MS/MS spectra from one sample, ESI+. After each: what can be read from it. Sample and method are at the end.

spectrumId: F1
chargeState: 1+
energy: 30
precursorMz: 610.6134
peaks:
  - [592.6017, 100, "C39H78NO2+ (loss of H2O)"]
  - [270.2789, 22, "C17H36NO+"]
  - [102.1281, 15, "C6H16N+"]
  - [88.1121, 27, "C5H14N+"]
  - [71.0737, 11]
Call: The ion is C39H80NO3+. Confidence 0.96. It comes off at 1096 s.

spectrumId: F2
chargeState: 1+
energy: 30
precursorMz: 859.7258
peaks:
  - [185.0765, 10]
  - [184.0732, 100, "C5H15NO4P+"]
Call: Tentatively the lipid SM 44:1;O3 (C49H99N2O7P, [M+H]+). Confidence 0.61. It comes off at 1096 s.

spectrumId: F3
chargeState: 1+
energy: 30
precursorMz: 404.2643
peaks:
  - [393.1818, 10]
  - [162.8370, 9]
  - [102.1271, 12, "C6H16N+"]
  - [88.1119, 100, "C5H14N+"]
  - [59.0604, 14]
Call: Best ion formula, uncertain: C20H38NO7+. A better scan would help confirm this. Confidence 0.83. It comes off at 1096 s.

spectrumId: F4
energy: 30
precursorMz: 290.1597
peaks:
  - [227.1296, 43]
  - [169.0862, 100, "C9H13O3+ (loss of C4H11NO3)"]
  - [127.0757, 41, "C7H11O2+ (loss of C6H13NO4)"]
  - [104.0639, 33]
Call: Best ion formula, uncertain: C13H24NO6+. Confidence 0.75. It comes off at 1097 s.

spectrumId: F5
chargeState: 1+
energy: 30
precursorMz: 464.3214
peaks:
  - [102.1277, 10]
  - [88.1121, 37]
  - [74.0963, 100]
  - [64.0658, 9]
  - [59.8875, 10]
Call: Small ions: 102.1277 C6H16N+, 88.1121 C5H14N+, 74.0963 C4H12N+. Tentative formulas, best first: C23H46NO8+ (76% of fragment height). The spectrum may be mixed. It comes off at 1097 s.

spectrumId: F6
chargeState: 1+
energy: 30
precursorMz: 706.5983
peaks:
  - [587.5117, 60]
  - [505.4246, 84, "C32H57O4+"]
  - [477.3954, 77]
  - [283.2263, 100, "C17H31O3+"]
  - [95.0855, 99, "C7H11+"]
Call: Best ion formula, uncertain: C43H80NO6+. Confidence 0.72. It comes off at 1097 s.

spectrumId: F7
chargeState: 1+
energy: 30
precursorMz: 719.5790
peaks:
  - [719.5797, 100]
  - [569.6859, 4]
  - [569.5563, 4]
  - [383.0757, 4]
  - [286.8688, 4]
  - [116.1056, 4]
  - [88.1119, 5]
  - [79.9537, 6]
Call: The ion is C42H80NaO7+. This ion alone may not settle the call. It comes off at 1097 s.

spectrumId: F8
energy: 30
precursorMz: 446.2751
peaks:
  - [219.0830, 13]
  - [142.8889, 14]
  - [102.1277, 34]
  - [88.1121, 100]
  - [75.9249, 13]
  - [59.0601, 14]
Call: Small ions: 102.1277 C6H16N+, 88.1121 C5H14N+, 59.0601 C2H7N2+. The spectrum may be mixed. It comes off at 1097 s.

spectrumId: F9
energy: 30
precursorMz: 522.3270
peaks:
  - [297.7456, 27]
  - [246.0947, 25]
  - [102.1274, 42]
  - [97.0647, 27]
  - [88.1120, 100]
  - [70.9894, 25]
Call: Small ions: 102.1274 C6H16N+, 97.0647 C6H9O+, 88.1120 C5H14N+. The spectrum may be mixed. It comes off at 1097 s.

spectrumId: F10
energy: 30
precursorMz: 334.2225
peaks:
  - [158.1987, 67]
  - [113.0596, 65, "C6H9O2+"]
  - [101.0598, 86, "C5H9O2+"]
  - [97.0646, 100, "C6H9O+"]
  - [51.0227, 57, "C4H3+"]
Call: The ion is C16H32NO6+. A better scan would help confirm this. Confidence 0.93. The spectrum may be mixed. It comes off at 1097 s.

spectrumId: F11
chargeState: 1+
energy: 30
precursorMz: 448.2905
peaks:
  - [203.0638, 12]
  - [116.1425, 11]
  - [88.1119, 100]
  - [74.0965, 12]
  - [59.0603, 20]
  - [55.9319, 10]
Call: Small ions: 88.1119 C5H14N+, 74.0965 C4H12N+, 59.0603 C2H7N2+. It comes off at 1098 s.

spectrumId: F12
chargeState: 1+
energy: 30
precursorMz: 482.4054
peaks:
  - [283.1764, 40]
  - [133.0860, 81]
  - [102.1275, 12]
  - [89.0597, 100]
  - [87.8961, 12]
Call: Ion C25H56NO7+, likely [M+NH4]+ of C25H52O7; structure open. Class: Organooxygen compounds. A better scan would help confirm this. Confidence 0.87. It comes off at 1098 s.
Candidates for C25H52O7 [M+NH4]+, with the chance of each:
- 0.25 CCCCCCCCCCCCCOCCOCCOCCOCCOCCOCCO
- 0.05 CCCCCCCCCCCC(C)OCCOCCOCCOCCOCCOCCO (in silico)
- 0.70 other

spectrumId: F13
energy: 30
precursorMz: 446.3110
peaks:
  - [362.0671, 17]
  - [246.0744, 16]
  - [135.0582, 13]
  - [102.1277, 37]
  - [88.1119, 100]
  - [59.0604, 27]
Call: Small ions: 102.1277 C6H16N+, 88.1119 C5H14N+, 59.0604 C2H7N2+. The spectrum may be mixed. It comes off at 1098 s.

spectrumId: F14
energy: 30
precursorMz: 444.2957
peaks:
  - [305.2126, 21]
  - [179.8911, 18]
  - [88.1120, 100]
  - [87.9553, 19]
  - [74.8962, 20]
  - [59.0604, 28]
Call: Small ions: 88.1120 C5H14N+, 59.0604 C2H7N2+. The spectrum may be mixed. It comes off at 1099 s.

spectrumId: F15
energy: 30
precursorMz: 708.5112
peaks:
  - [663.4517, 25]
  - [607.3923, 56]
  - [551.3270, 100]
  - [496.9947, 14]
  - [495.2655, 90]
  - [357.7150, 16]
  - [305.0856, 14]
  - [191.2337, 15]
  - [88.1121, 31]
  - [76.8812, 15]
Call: Neutral losses: C2H7N to 663.4517. Small ions: 88.1121 C5H14N+. It comes off at 1099 s.

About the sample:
Source: Caenorhabditis elegans
MS platform: Thermo Orbitrap ID-X Tribrid
Material: whole worms (day 1 adults)
Genotype: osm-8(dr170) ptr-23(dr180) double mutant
Time: day 1 adult
Medium: NGM plates with OP50, 51 mM NaCl
Method: positive mode lipidomics, C18
Run details: sample source: C.Elegans tissue
Study: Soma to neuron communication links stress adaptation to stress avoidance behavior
